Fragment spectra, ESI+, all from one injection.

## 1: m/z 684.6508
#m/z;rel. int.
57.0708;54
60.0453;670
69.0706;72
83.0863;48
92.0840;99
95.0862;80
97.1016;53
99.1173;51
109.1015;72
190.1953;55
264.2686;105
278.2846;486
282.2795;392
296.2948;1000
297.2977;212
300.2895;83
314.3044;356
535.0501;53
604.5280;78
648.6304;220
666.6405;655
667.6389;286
A weak lead: Cer 42:0;O4, C42H85NO5, [M+H]+. (p = 0.84). RT 19.9 min.
Peak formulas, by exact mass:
- m/z 57.0708 C4H9+
- m/z 60.0453 C2H6NO+
- m/z 69.0706 C5H9+
- m/z 83.0863 C6H11+
- m/z 95.0862 C7H11+
- m/z 97.1016 C7H13+
- m/z 99.1173 C7H15+
- m/z 109.1015 C8H13+
- m/z 264.2686 C18H34N+
- m/z 278.2846 C19H36N+
- m/z 282.2795 C18H36NO+
- m/z 296.2948 C19H38NO+
- m/z 648.6304 C42H82NO3+ loss of 2 H2O
- m/z 666.6405 C42H84NO4+ loss of H2O

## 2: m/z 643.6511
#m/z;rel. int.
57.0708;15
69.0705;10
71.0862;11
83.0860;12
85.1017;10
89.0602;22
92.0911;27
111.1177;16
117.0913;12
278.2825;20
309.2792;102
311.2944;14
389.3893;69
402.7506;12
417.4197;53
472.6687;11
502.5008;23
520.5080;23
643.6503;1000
Tentative composition C43H83N2O+. This scan alone may not settle the call. RT 19.9 min.

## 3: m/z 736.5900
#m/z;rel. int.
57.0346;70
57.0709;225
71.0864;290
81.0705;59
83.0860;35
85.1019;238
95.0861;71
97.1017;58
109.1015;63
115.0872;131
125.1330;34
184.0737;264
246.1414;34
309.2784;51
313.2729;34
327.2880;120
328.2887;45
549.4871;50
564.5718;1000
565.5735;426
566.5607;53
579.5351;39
Low-mass fragments fit 115.0872 C5H11N2O+, 109.1015 C8H13+, 97.1017 C7H13+, 95.0861 C7H11+, 85.1019 C6H13+, 81.0705 C6H9+, 71.0864 C5H11+. No formula scored well. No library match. RT 19.9 min.

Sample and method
Organism: Theonella swinhoei
MS platform: Q Exactive
Preparation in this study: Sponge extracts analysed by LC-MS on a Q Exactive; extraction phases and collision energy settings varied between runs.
This injection: extract: 2-phase extraction
Data set: Theonella swinhoei (white chemotype)
